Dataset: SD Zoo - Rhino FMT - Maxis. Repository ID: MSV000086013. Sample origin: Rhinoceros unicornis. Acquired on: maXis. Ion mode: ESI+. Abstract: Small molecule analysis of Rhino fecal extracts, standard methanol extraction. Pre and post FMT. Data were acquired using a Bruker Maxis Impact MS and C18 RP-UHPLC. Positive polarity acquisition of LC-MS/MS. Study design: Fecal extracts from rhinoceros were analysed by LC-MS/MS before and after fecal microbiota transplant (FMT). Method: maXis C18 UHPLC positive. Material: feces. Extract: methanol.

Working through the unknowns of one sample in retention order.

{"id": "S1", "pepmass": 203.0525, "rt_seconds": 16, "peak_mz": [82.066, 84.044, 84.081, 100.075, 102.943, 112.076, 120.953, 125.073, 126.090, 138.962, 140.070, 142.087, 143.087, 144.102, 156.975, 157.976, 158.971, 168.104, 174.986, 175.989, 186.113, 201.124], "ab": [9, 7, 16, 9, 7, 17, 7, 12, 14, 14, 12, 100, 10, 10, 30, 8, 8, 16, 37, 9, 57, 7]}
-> Likely inorganic or metal-containing ion. A better scan would help confirm this. Confidence 0.78.

{"id": "S2", "pepmass": 148.0602, "rt_seconds": 17, "peak_mz": [84.045, 84.081, 86.059, 87.045, 98.982, 102.056, 109.052, 119.060, 135.051, 146.069], "ab": [100, 22, 6, 5, 6, 14, 4, 4, 5, 5], "annotation": ["C4H6NO+ (loss of CH2O2 + H2O)", "", "", "", "", "", "", "", "", ""]}
-> C5H10NO4+; most likely C5H9NO4 as [M+H]+. No structure assigned. A better scan would help confirm this. Confidence 0.90.
Ranked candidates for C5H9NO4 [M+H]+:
  glutamic acid, NC(CCC(=O)O)C(=O)O: 0.42
  4-Hydroxyglutamate semialdehyde, NC(CC(O)C=O)C(=O)O: 0.04
  none of these: 0.54

{"id": "S3", "pepmass": 136.0620, "rt_seconds": 19, "peak_mz": [82.040, 92.026, 93.045, 94.040, 110.035, 119.035, 120.019, 120.038, 136.062], "ab": [11, 11, 8, 16, 58, 100, 5, 7, 14], "annotation": ["C3H4N3+ (loss of C2H2N2)", "", "", "C4H4N3+ (loss of CH2N2)", "", "C5H3N4+ (loss of NH3)", "", "", "C5H6N5+ (precursor)"]}
-> Best ion formula, uncertain: C5H6N5+. The call may need more than this one scan. Confidence 0.75.

{"id": "S4", "pepmass": 152.0569, "rt_seconds": 19, "peak_mz": [80.025, 80.051, 82.041, 106.066, 107.035, 107.062, 108.020, 108.045, 109.053, 110.035, 110.977, 111.037, 125.045, 128.045, 128.984, 133.051, 134.058, 135.030, 136.014, 146.996, 150.083, 152.057], "ab": [6, 5, 13, 6, 7, 5, 6, 9, 6, 100, 7, 6, 6, 7, 8, 7, 8, 88, 56, 7, 5, 30], "annotation": ["C3H2N3+ (loss of C2H4N2O)", "", "", "", "C4H3N4+ (loss of CH3NO)", "", "C4H2N3O+ (loss of CH4N2)", "", "", "C4H4N3O+ (loss of CH2N2)", "", "", "C4H5N4O+ (loss of HCN)", "", "", "", "", "C5H3N4O+ (loss of NH3)", "", "", "", "C5H6N5O+ (precursor)"]}
-> Ion formula C5H6N5O+; adduct and structure open. Likely class: Imidazopyrimidines. A better scan would help confirm this. Confidence 0.98.

{"id": "S5", "pepmass": 261.1444, "rt_seconds": 28, "peak_mz": [85.029, 86.097, 87.032, 98.097, 108.044, 112.051, 126.055, 127.052, 128.052, 128.106, 131.058, 144.066, 149.043, 156.101, 180.096, 182.118, 190.072, 200.128, 210.110, 228.095, 228.124, 246.134], "ab": [6, 9, 10, 4, 4, 5, 6, 9, 4, 9, 19, 7, 4, 4, 4, 12, 4, 100, 3, 7, 17, 5], "annotation": ["C4H5O2+ (loss of C7H16N2O3)", "C5H12N+ (loss of C6H9NO5)", "", "C6H12N+ (loss of C5H9NO5)", "C6H6NO+ (loss of C5H15NO4)", "", "C6H8NO2+ (loss of C5H13NO3)", "", "", "C7H14NO+ (loss of C4H7NO4)", "", "C6H10NO3+ (loss of C5H11NO2)", "", "", "", "C10H16NO2+ (loss of CH5NO3)", "", "C10H18NO3+ (loss of CH3NO2)", "", "", "", ""]}
-> Best ion formula, uncertain: C11H21N2O5+. Confidence 0.86.

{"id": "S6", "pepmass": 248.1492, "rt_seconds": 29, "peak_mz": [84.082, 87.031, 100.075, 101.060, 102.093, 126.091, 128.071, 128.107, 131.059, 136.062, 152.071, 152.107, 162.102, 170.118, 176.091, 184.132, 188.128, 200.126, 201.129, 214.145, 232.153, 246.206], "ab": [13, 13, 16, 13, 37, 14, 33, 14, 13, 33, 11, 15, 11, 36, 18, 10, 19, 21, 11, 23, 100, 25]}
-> C11H22NO5+; most likely C11H21NO5 as [M+H]+. No structure assigned.

{"id": "S7", "pepmass": 250.1647, "rt_seconds": 34, "peak_mz": [96.070, 100.111, 103.054, 119.090, 120.081, 121.084, 131.050, 136.062, 137.046, 137.073, 166.087, 172.132, 175.078, 176.091, 188.121, 192.064, 203.083, 214.145, 216.078, 232.155, 233.155, 248.110], "ab": [4, 4, 11, 4, 100, 9, 4, 12, 14, 4, 22, 4, 4, 10, 4, 4, 4, 15, 7, 44, 4, 4], "annotation": ["", "", "C8H7+ (loss of C3H17NO5)", "", "C8H10N+ (loss of C3H14O5)", "", "", "", "", "", "C9H12NO2+ (loss of C2H12O3)", "", "", "C7H14NO4+ (loss of C4H10O)", "", "", "", "", "", "C11H22NO4+ (loss of H2O)", "", ""]}
-> C11H24NO5+; most likely C11H23NO5 as [M+H]+. No structure assigned. Confidence 0.73.
Ranked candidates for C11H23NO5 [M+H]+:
  1-butyl-2,6-bis(hydroxymethyl)piperidine-3,4,5-triol, CCCCN1C(CO)C(O)C(O)C(O)C1CO: 0.32
  none of these: 0.68

{"id": "S8", "pepmass": 265.0796, "rt_seconds": 37, "peak_mz": [100.076, 103.055, 107.051, 120.081, 121.084, 131.049, 134.056, 150.057, 150.077, 165.101, 166.086, 168.065, 176.069, 248.076, 263.107, 265.078], "ab": [15, 4, 4, 100, 4, 6, 3, 4, 4, 4, 14, 3, 5, 3, 4, 3], "annotation": ["C5H10NO+ (loss of C5H4NNaO4)", "", "", "C8H10N+ (loss of C2H4NNaO5)", "", "C9H7O+ (loss of CH7N2NaO4)", "", "", "", "", "C9H12NO2+ (loss of CH2NNaO3)", "", "C8H11NNaO2+ (loss of C2H3NO3)", "", "", "C10H14N2NaO5+ (precursor)"]}
-> Tentatively 5-Methyl-3-deoxyuridine, Cc1cn(C2OC(CO)CC2O)c(=O)[nH]c1=O or a related isomer (C10H14N2O5, [M+Na]+). This ion alone may not settle the call. Confidence 0.68.

{"id": "S9", "pepmass": 243.0971, "rt_seconds": 39, "peak_mz": [84.045, 99.057, 100.076, 101.062, 109.040, 110.026, 110.086, 117.055, 120.082, 121.075, 127.005, 127.051, 131.050, 136.077, 141.100, 163.080, 165.052], "ab": [5, 4, 30, 8, 9, 10, 4, 4, 7, 4, 4, 100, 4, 4, 4, 4, 4], "annotation": ["C4H6NO+ (loss of C6H9NO4)", "", "C5H10NO+ (loss of C5H5NO4)", "", "C5H5N2O+ (loss of C5H10O4)", "", "", "C5H9O3+ (loss of C5H6N2O2)", "C8H10N+ (loss of C2H5NO5)", "", "", "C5H7N2O2+ (loss of C5H8O3)", "", "", "", "", ""]}
-> C10H15N2O5+; most likely C10H14N2O5 as [M+H]+. No structure assigned. A better scan would help confirm this. Confidence 0.77.
Ranked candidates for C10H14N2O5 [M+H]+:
  Thymidine, Cc1cn(C2CC(O)C(CO)O2)c(=O)[nH]c1=O: 0.18
  Cc1cn(CC2COC(CO)O2)c(=O)[nH]c1=O: 0.03
  Cc1cn(C2OCC(CO)C2O)c(=O)[nH]c1=O: 0.03
  Cc1cn(C2CC(O)C(O)CO2)c(=O)[nH]c1=O: 0.03
  none of these: 0.73

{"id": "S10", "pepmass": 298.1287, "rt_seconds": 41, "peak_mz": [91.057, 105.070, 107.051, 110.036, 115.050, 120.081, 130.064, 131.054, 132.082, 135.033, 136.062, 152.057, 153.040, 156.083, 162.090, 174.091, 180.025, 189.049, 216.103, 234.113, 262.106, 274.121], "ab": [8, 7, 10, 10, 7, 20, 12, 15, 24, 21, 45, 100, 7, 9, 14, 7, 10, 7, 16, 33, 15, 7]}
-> Ion formula C14H20NO6+; adduct and structure open. A better scan would help confirm this.

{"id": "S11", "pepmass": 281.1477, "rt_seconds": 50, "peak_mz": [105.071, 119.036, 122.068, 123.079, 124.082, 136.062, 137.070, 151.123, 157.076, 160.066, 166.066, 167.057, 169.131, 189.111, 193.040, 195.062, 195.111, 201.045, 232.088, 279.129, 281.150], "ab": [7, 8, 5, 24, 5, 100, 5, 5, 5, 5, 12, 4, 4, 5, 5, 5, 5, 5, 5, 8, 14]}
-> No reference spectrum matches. No formula scored well. By mass alone: 151.123 C9H15N2+, 136.062 C5H6N5+. Possible markers: 136.062 (protonated adenine).

{"id": "S12", "pepmass": 206.0454, "rt_seconds": 60, "peak_mz": [105.034, 132.045, 150.054, 159.089, 160.038, 161.042, 178.050, 179.051], "ab": [9, 13, 5, 4, 33, 4, 100, 8], "annotation": ["C7H5O+ (loss of C3H3NO3)", "C8H6NO+ (loss of C2H2O3)", "", "", "", "", "C9H8NO3+ (loss of CO)", ""]}
-> Best ion formula, uncertain: C10H8NO4+. A better scan would help confirm this. Confidence 0.69.
Ranked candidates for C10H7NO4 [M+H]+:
  xanthurenic acid, O=C(O)c1cc(O)c2cccc(O)c2n1: 0.47
  none of these: 0.53

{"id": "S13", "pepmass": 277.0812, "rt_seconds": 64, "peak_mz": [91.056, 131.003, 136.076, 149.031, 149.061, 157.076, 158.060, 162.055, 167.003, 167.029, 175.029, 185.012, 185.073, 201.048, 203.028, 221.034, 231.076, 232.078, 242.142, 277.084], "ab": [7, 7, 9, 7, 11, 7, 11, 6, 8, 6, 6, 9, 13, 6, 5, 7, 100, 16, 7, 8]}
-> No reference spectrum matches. Candidate ion formulas, none certain: C13H13N2O5+ (score 0.44, explains 38%). Precursor loses CH2O2 to 231.076. By mass alone: 157.076 C10H9N2+, 136.076 C8H10NO+.

{"id": "S14", "pepmass": 302.1964, "rt_seconds": 64, "peak_mz": [81.071, 84.081, 95.086, 102.092, 103.095, 123.117, 124.120, 128.107, 302.195], "ab": [11, 9, 4, 100, 5, 39, 3, 11, 20], "annotation": ["C6H9+", "C5H10N+", "", "C5H12NO+", "", "C9H15+ (loss of C6H13NO5)", "", "C7H14NO+ (loss of C8H14O4)", "C15H28NO5+ (precursor)"]}
-> Tentatively CC1(C)CC(OC(=O)CCC(=O)O)CC(C)(C)N1CCO (C15H27NO5, [M+H]+). Confidence 0.66.
Ranked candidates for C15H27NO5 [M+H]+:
  CC1(C)CC(OC(=O)CCC(=O)O)CC(C)(C)N1CCO: 0.66
  CC1(C)CC(O)CC(C)(C)N1CCOC(=O)CCC(=O)O: 0.05
  CCON1C(C)(C)CC(OC(=O)CCC(=O)O)CC1(C)C: 0.04
  CC(O)N1C(C)(C)CC(OC(=O)CCC(=O)O)CC1(C)C: 0.03
  none of these: 0.22

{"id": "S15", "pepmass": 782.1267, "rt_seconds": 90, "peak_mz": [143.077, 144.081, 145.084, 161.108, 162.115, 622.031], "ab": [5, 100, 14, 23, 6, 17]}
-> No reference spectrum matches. No formula scored well. By mass alone: 161.108 C10H13N2+, 144.081 C10H10N+.

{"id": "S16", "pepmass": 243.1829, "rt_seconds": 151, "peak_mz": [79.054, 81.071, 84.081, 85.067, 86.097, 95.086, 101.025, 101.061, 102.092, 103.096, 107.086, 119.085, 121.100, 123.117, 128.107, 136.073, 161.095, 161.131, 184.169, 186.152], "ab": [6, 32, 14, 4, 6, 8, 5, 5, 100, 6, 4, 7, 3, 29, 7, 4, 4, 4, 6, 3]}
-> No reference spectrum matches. No formula scored well. By mass alone: 128.107 C7H14NO+, 123.117 C9H15+, 119.085 C9H11+, 102.092 C5H12NO+, 95.086 C7H11+, 84.081 C5H10N+, 79.054 C6H7+.

{"id": "S17", "pepmass": 295.1651, "rt_seconds": 155, "peak_mz": [95.061, 97.076, 101.060, 110.069, 121.076, 124.992, 131.084, 133.075, 136.065, 137.060, 146.058, 151.124, 162.041, 177.102, 178.088, 194.118, 195.112, 196.116, 197.129, 277.153, 293.191, 295.165], "ab": [9, 30, 23, 8, 6, 6, 6, 21, 15, 5, 8, 6, 12, 7, 5, 24, 67, 16, 49, 6, 5, 100], "annotation": ["C5H7N2+", "C5H9N2+ (loss of C10H14O4)", "C5H9O2+ (loss of C10H14N2O2)", "", "C7H9N2+ (loss of C8H14O4)", "", "", "", "", "C8H9O2+ (loss of C7H14N2O2)", "", "C9H15N2+ (loss of C6H8O4)", "", "C10H13N2O+ (loss of C5H10O3)", "", "C11H16NO2+ (loss of C4H7NO2)", "", "", "C10H17N2O2+ (loss of C5H6O2)", "", "", "C15H23N2O4+ (precursor)"]}
-> Ion formula C15H23N2O4+; adduct and structure open. A better scan would help confirm this. Confidence 0.97.

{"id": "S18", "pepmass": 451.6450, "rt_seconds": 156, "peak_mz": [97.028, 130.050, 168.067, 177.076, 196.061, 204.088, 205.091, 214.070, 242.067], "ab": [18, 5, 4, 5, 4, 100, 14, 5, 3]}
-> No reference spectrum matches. No formula scored well. By mass alone: 130.050 C5H8NO3+, 97.028 C5H5O2+.

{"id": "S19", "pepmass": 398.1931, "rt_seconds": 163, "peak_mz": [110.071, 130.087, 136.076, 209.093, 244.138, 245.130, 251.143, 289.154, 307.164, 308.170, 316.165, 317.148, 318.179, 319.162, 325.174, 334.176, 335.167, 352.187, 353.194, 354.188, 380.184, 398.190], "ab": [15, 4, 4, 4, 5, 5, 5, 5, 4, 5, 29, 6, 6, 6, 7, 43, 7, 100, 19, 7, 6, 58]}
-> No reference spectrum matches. Candidate ion formulas, none certain: C18H28N3O7+ (score 0.21, explains 70%). Precursor loses CH2O2 to 352.187. By mass alone: 110.071 C5H8N3+. Possible markers: 110.071 (histidine immonium).

{"id": "S20", "pepmass": 248.2221, "rt_seconds": 166, "peak_mz": [70.066, 88.076, 106.086, 107.090, 131.069, 162.059, 186.119, 201.140, 233.093], "ab": [12, 32, 100, 8, 4, 3, 3, 3, 4], "annotation": ["C4H8N+ (loss of C9H22O3)", "C4H10NO+ (loss of C9H20O2)", "C4H12NO2+ (loss of C9H18O)", "", "", "", "", "", ""]}
-> C13H30NO3+; most likely C13H29NO3 as [M+H]+. No structure assigned. A better scan would help confirm this. Confidence 0.76.

{"id": "S21", "pepmass": 357.2019, "rt_seconds": 174, "peak_mz": [81.044, 84.082, 95.085, 102.092, 107.087, 123.111, 127.050, 128.054, 146.117, 159.066, 195.137, 213.144, 220.118, 249.157, 260.151, 263.176, 267.170, 311.197, 312.198, 339.188, 340.197, 357.201], "ab": [48, 8, 4, 4, 4, 4, 100, 7, 17, 15, 6, 4, 9, 4, 10, 3, 9, 35, 8, 8, 4, 77], "annotation": ["C4H5N2+", "C5H10N+", "", "", "", "", "C5H7N2O2+", "", "C7H16NO2+", "", "", "", "C9H18NO5+ (loss of C8H11NO)", "", "C15H20N2O2+•", "", "C14H23N2O3+ (loss of C3H6O3)", "C16H27N2O4+ (loss of CH2O2)", "", "", "", "C17H29N2O6+ (precursor)"]}
-> Best ion formula, uncertain: C17H29N2O6+. Confidence 0.65.

{"id": "S22", "pepmass": 327.0860, "rt_seconds": 180, "peak_mz": [107.048, 123.043, 145.066, 147.045, 207.082, 211.075, 219.081, 235.076, 237.092, 253.087, 263.070, 264.074, 265.084, 279.068, 281.080, 282.084, 291.065, 309.076], "ab": [4, 7, 3, 5, 5, 6, 10, 13, 6, 9, 100, 21, 5, 8, 22, 4, 5, 9], "annotation": ["", "", "", "C9H7O2+ (loss of C9H8O4)", "", "C14H11O2+ (loss of C4H4O4)", "C16H11O+ (loss of C2H4O5)", "C16H11O2+ (loss of C2H4O4)", "", "C16H13O3+ (loss of C2H2O3)", "C17H11O3+ (loss of CH2O2 + H2O)", "", "", "", "C17H13O4+ (loss of CH2O2)", "", "C18H11O4+ (loss of 2 H2O)", "C18H13O5+ (loss of H2O)"]}
-> C18H15O6+; most likely C18H14O6 as [M+H]+. No structure assigned. Confidence 0.85.
